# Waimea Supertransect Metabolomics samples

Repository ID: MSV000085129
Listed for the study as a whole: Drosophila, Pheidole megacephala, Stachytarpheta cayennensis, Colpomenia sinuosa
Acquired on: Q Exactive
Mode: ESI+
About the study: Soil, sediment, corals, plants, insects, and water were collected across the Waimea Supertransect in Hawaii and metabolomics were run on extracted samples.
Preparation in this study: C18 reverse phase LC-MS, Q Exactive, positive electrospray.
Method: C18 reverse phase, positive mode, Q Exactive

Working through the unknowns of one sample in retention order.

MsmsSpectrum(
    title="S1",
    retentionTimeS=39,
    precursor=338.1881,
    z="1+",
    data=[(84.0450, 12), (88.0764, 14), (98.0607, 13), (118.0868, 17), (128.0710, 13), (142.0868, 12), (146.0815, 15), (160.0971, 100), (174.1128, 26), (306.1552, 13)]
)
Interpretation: By mass alone: 142.0868 C7H12NO2+, 128.0710 C6H10NO2+, 118.0868 C5H12NO2+, 98.0607 C5H8NO+, 88.0764 C4H10NO+, 84.0450 C4H6NO+. Ranked ion formulas (unconfirmed): C18H29NO3P+ 0.35.

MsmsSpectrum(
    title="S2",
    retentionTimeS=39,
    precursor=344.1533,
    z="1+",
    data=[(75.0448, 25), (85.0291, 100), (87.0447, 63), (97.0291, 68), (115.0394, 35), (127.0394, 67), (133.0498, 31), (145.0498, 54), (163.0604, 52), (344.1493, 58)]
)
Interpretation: Ranked ion formulas (unconfirmed): C16H26NO5S+ 0.79. The first would be C16H25NO5S as [M+H]+. Assuming C16H26NO5S+: assigned ions: 163.0604 C6H11O5+, 145.0498 C6H9O4+, 133.0498 C5H9O4+, 127.0394 C6H7O3+, 115.0394 C5H7O3+, 97.0291 C5H5O2+, 87.0447 C4H7O2+, 85.0291 C4H5O2+, 75.0448 C3H7O2+.

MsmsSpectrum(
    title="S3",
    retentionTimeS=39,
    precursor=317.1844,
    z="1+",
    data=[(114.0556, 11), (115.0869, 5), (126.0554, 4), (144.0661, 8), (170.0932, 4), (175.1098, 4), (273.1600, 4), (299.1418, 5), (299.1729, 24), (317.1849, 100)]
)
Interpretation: By mass alone: 170.0932 C7H12N3O2+, 144.0661 C6H10NO3+, 126.0554 C6H8NO2+, 115.0869 C5H11N2O+, 114.0556 C5H8NO2+.

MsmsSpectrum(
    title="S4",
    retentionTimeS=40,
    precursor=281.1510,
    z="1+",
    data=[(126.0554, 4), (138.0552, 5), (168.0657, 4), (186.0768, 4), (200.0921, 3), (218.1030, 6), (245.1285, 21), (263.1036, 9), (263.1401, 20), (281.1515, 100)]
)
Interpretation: Best ion formula, uncertain: C14H21N2O4+.
Annotated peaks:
- 281.1515: C14H21N2O4+ precursor
- 263.1401: C14H19N2O3+
- 245.1285: C14H17N2O2+
- 200.0921: C9H14NO4+
- 186.0768: C8H12NO4+
- 168.0657: C8H10NO3+
- 138.0552: C7H8NO2+
- 126.0554: C6H8NO2+

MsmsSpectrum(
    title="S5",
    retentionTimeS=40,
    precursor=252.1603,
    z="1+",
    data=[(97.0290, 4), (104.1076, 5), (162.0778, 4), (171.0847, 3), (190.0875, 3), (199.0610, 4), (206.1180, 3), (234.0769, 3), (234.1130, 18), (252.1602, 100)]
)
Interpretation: Best ion formula, uncertain: C14H22NO3+. Another ion of the same compound would help confirm this.
Annotated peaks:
- 252.1602: C14H22NO3+ precursor
- 206.1180: C12H16NO2+
- 190.0875: C11H12NO2+
- 104.1076: C5H14NO+
- 97.0290: C5H5O2+

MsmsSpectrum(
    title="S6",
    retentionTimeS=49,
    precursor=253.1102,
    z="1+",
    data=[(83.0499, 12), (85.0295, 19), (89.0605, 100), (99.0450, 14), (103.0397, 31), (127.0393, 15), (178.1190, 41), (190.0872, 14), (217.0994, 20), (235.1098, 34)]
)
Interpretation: By mass alone: 103.0397 C4H7O3+, 89.0605 C4H9O2+, 83.0499 C5H7O+. Often a marker: 89.0605 (polyethylene glycol unit); isomers are possible.

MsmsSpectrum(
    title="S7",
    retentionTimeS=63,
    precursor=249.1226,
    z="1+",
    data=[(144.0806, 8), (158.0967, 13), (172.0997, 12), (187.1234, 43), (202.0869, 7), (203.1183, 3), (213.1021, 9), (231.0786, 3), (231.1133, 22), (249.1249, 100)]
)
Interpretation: Likely formula C13H16N2O3 ([M+H]+, ion C13H17N2O3+).
Annotated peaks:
- 249.1249: C13H17N2O3+ precursor
- 231.1133: C13H15N2O2+
- 203.1183: C12H15N2O+
- 202.0869: C12H12NO2+
- 187.1234: C12H15N2+
- 172.0997: C11H12N2+•
- 158.0967: C11H12N+
- 144.0806: C10H10N+

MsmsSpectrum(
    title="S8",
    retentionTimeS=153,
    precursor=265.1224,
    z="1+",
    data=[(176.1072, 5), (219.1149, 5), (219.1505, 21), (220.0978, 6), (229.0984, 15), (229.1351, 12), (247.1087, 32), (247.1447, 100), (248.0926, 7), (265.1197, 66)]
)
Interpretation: Reads as calcium adduct ion (CaC10H22N2O2Na+).

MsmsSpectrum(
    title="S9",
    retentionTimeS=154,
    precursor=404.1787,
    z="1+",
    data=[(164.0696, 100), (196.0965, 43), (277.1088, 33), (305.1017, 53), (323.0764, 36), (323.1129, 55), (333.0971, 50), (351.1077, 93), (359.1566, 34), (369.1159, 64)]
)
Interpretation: Likely metal adduct ion.

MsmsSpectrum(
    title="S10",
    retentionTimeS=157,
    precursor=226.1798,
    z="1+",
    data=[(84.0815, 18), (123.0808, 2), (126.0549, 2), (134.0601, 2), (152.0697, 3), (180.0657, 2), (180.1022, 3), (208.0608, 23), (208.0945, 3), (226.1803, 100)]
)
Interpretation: Best ion formula, uncertain: C13H24NO2+.

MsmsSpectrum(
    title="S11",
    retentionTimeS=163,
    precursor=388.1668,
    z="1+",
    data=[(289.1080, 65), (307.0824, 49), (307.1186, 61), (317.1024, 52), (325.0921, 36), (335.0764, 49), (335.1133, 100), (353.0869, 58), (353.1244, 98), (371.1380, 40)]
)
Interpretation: Likely metal adduct ion.

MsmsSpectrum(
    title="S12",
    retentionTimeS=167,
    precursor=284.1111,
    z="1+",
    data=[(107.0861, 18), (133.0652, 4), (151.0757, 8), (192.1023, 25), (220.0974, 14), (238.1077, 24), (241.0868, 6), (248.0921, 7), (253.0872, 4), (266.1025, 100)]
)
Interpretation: Losses from the precursor: H2O to 266.1025. By mass alone: 107.0861 C8H11+.

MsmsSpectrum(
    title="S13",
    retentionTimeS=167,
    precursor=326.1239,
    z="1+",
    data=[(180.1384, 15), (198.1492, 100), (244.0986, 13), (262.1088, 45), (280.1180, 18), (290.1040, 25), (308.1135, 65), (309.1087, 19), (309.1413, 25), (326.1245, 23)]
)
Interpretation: Ion formula C15H20NO7+; adduct and structure open.
Annotated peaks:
- 326.1245: C15H20NO7+ precursor
- 308.1135: C15H18NO6+
- 290.1040: C15H16NO5+
- 280.1180: C14H18NO5+
- 262.1088: C14H16NO4+
- 244.0986: C14H14NO3+
- 180.1384: C11H18NO+

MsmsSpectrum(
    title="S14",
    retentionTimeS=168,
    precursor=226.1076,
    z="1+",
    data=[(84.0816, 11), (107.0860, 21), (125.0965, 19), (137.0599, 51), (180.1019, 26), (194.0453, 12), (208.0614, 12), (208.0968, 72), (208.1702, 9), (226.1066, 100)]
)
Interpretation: Losses from the precursor: H2O to 208.0968, CH2O2 to 180.1019. By mass alone: 125.0965 C8H13O+, 107.0860 C8H11+, 84.0816 C5H10N+. Often a marker: 84.0816 (lysine or pipecolate immonium); isomers are possible.

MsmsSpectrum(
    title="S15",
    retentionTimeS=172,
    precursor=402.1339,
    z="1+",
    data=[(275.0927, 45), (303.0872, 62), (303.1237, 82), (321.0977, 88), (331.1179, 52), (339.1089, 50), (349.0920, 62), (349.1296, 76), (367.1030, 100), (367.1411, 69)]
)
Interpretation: Likely metal adduct ion.

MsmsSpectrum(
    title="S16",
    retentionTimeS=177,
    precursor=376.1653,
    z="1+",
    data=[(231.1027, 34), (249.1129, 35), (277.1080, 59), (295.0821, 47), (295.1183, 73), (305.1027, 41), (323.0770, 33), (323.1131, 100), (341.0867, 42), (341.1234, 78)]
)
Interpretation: Unassigned.

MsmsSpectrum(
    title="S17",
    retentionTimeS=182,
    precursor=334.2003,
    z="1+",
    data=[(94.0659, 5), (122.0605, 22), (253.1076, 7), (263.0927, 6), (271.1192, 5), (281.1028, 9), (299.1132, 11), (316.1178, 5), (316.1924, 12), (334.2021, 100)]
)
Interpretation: Best ion formula, uncertain: C19H28NO4+.
Annotated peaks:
- 334.2021: C19H28NO4+ precursor
- 316.1924: C19H26NO3+
- 122.0605: C7H8NO+
- 94.0659: C6H8N+

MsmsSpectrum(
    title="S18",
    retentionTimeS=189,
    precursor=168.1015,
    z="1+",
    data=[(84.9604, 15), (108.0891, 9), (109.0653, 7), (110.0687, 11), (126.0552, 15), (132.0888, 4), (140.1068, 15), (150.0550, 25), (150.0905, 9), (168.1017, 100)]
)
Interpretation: Ion formula C9H14NO2+; adduct and structure open. Another ion of the same compound would help confirm this.

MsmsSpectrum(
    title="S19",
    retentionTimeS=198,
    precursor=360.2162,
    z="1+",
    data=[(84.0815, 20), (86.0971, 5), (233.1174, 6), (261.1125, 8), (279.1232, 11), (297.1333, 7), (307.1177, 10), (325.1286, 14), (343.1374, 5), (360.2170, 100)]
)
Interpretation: By mass alone: 86.0971 C5H12N+, 84.0815 C5H10N+. Often a marker: 86.0971 (leucine or isoleucine immonium), 84.0815 (lysine or pipecolate immonium); isomers are possible.

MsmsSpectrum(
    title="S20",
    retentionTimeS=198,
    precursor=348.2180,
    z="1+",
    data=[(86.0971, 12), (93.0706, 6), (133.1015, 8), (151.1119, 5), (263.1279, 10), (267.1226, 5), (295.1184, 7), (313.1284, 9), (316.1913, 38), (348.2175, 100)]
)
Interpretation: Likely formula C20H29NO4 ([M+H]+, ion C20H30NO4+).
Annotated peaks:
- 348.2175: C20H30NO4+ precursor
- 316.1913: C19H26NO3+
- 263.1279: C15H19O4+
- 151.1119: C10H15O+
- 133.1015: C10H13+
- 93.0706: C7H9+
- 86.0971: C5H12N+

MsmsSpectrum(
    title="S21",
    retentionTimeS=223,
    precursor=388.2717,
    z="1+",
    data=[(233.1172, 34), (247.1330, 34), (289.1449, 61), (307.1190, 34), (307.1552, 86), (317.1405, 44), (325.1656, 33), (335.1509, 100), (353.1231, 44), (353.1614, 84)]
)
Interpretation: Best ion formula, uncertain: C20H38NO6+. This scan alone may not settle the call. Much of the strong signal is not assigned to this ion.

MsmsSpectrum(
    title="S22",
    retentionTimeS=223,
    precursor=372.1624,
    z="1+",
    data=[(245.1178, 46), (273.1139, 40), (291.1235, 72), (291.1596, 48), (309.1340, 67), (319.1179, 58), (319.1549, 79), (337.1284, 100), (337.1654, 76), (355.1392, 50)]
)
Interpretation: Unassigned.

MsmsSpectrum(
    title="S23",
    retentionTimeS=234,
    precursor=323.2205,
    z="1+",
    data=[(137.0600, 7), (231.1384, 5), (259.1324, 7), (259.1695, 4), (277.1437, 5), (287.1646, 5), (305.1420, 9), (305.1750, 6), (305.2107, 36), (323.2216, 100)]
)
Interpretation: Losses from the precursor: H2O to 305.2107.

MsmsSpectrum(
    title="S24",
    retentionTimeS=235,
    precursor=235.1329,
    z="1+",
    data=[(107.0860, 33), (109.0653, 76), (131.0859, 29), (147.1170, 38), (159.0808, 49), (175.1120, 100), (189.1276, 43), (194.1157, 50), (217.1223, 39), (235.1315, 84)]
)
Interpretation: Losses from the precursor: H2O to 217.1223, CH2O2 to 189.1276, C2H4O2 to 175.1120. By mass alone: 147.1170 C11H15+, 131.0859 C10H11+, 109.0653 C7H9O+, 107.0860 C8H11+.

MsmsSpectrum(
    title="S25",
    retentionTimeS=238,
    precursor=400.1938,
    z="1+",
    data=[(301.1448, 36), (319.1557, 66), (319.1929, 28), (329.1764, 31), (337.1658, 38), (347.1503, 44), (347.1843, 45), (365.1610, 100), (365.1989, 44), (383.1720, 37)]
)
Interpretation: Not annotated.

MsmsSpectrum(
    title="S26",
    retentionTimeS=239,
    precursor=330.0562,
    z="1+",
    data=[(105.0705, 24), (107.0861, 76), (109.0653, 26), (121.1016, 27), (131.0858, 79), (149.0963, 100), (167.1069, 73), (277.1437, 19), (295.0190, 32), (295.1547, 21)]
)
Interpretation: Losses from the precursor: H2O + NH3 to 295.0190. By mass alone: 121.1016 C9H13+, 109.0653 C7H9O+, 107.0861 C8H11+, 105.0705 C8H9+.

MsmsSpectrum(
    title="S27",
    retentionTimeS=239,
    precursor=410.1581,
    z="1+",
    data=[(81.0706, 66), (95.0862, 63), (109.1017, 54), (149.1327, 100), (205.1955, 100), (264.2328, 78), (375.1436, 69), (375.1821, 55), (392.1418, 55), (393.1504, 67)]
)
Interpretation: Best ion formula, uncertain: C21H25NNaO6+.
Annotated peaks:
- 149.1327: C11H17+
- 109.1017: C8H13+
- 95.0862: C7H11+
- 81.0706: C6H9+

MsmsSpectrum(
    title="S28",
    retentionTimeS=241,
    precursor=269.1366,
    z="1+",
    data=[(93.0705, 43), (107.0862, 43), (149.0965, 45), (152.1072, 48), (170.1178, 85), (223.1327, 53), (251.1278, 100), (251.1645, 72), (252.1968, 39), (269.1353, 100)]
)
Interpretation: Losses from the precursor: H2O to 251.1278, CH2O2 to 223.1327. By mass alone: 107.0862 C8H11+, 93.0705 C7H9+.

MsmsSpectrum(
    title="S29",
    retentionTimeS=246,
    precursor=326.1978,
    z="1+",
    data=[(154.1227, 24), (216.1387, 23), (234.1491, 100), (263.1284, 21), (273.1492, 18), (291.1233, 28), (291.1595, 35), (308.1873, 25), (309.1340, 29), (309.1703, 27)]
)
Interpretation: Best ion formula, uncertain: C17H28NO5+. This spectrum alone may not be enough to confirm it.
Annotated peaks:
- 309.1703: C17H25O5+
- 308.1873: C17H26NO4+
- 291.1595: C17H23O4+
- 273.1492: C17H21O3+
- 263.1284: C15H19O4+
- 234.1491: C14H20NO2+
- 216.1387: C14H18NO+
- 154.1227: C9H16NO+

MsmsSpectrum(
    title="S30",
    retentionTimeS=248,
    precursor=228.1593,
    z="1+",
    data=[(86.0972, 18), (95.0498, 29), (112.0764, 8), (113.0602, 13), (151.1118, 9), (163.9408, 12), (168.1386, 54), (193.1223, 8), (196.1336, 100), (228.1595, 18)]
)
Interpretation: Likely formula C12H21NO3 ([M+H]+, ion C12H22NO3+).
Annotated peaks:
- 228.1595: C12H22NO3+ precursor
- 196.1336: C11H18NO2+
- 193.1223: C12H17O2+
- 168.1386: C10H18NO+
- 151.1118: C10H15O+
- 113.0602: C6H9O2+
- 112.0764: C6H10NO+
- 95.0498: C6H7O+
- 86.0972: C5H12N+

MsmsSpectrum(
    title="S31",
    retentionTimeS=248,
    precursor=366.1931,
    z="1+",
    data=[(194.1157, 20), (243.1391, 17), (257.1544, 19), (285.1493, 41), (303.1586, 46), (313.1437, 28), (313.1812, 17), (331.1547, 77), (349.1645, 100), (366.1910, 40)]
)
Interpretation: Likely formula C19H24O6 ([M+NH4]+, ion C19H28NO6+).
Annotated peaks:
- 366.1910: C19H28NO6+ precursor
- 331.1547: C19H23O5+
- 313.1437: C19H21O4+
- 285.1493: C18H21O3+
- 257.1544: C17H21O2+
- 243.1391: C16H19O2+

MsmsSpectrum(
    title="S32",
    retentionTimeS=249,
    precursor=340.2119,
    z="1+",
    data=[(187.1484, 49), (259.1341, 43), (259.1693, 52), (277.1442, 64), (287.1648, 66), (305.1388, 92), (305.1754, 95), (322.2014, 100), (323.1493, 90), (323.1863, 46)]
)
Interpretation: Best ion formula, uncertain: C18H30NO5+.
Annotated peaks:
- 323.1863: C18H27O5+
- 322.2014: C18H28NO4+
- 305.1754: C18H25O4+
- 287.1648: C18H23O3+
- 277.1442: C16H21O4+
- 259.1693: C17H23O2+
- 259.1341: C16H19O3+
- 187.1484: C14H19+

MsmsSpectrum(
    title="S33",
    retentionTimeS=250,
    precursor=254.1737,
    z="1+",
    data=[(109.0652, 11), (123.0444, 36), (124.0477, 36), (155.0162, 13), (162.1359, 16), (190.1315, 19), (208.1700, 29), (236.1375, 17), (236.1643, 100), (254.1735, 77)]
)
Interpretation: Losses from the precursor: H2O to 236.1643, CH2O2 to 208.1700. By mass alone: 123.0444 C7H7O2+, 109.0652 C7H9O+.

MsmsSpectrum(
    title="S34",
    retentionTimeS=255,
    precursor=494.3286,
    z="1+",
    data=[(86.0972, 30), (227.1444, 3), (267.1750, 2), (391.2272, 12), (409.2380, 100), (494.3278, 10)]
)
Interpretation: By mass alone: 86.0972 C5H12N+. Often a marker: 86.0972 (leucine or isoleucine immonium); isomers are possible. Ranked ion formulas (unconfirmed): C31H44NO4+ 0.31.
